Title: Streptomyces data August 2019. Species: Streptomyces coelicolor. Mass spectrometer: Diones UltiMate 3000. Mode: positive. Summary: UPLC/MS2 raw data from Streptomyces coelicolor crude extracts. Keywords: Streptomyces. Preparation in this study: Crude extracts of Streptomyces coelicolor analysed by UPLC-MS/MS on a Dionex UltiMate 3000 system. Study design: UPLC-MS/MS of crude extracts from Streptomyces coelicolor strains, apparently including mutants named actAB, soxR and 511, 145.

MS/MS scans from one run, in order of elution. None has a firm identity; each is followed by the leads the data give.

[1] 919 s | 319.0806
107.0496 (9) [C7H7O+]
151.0386 (100) [C8H7O3+]
167.0336 (41) [C8H7O4+]
177.0188 (4) [C9H5O4+]
191.0694 (17) [C11H11O3+]
195.0281 (14) [C9H7O5+]
196.0236 (5)
217.0484 (11) [C12H9O4+]
233.0798 (30) [C13H13O4+]
235.0607 (15) [C12H11O5+]
259.0595 (16) [C14H11O5+]
274.0703 (5)
283.0602 (9) [C16H11O5+]
301.0697 (13) [C16H13O6+]
Result: [M+H]+ of C16H14O7, probably SEK-4b, Cc1cc(O)cc2c1C(=O)CC(O)(Cc1cc(O)cc(=O)o1)O2.
Structure candidates for C16H14O7 [M+H]+, most likely first: SEK-4b, Cc1cc(O)cc2c1C(=O)CC(O)(Cc1cc(O)cc(=O)o1)O2 78%; Cc1cc(O)cc2oc(CC(=O)CC(=O)CC(=O)O)cc(=O)c12 4%; not listed 18%

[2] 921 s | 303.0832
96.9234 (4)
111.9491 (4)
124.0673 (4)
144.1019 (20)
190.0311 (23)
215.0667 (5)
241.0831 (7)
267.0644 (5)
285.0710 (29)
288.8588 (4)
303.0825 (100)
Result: Ion formula probably C14H16NaO6+. This ion alone may not settle the call.

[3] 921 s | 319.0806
107.0493 (11) [C7H7O+]
151.0384 (100) [C8H7O3+]
167.0334 (41) [C8H7O4+]
191.0699 (20) [C11H11O3+]
195.0286 (15) [C9H7O5+]
196.0242 (10)
217.0493 (11) [C12H9O4+]
233.0798 (34) [C13H13O4+]
235.0593 (13) [C12H11O5+]
256.0595 (4)
259.0592 (24) [C14H11O5+]
274.0713 (10)
283.0589 (14) [C16H11O5+]
301.0695 (18) [C16H13O6+]
Result: [M+H]+ of C16H14O7, probably SEK-4b, Cc1cc(O)cc2c1C(=O)CC(O)(Cc1cc(O)cc(=O)o1)O2.
Structure candidates for C16H14O7 [M+H]+, most likely first: SEK-4b, Cc1cc(O)cc2c1C(=O)CC(O)(Cc1cc(O)cc(=O)o1)O2 79%; Cc1cc(O)cc2oc(CC(=O)CC(=O)CC(=O)O)cc(=O)c12 4%; not listed 17%
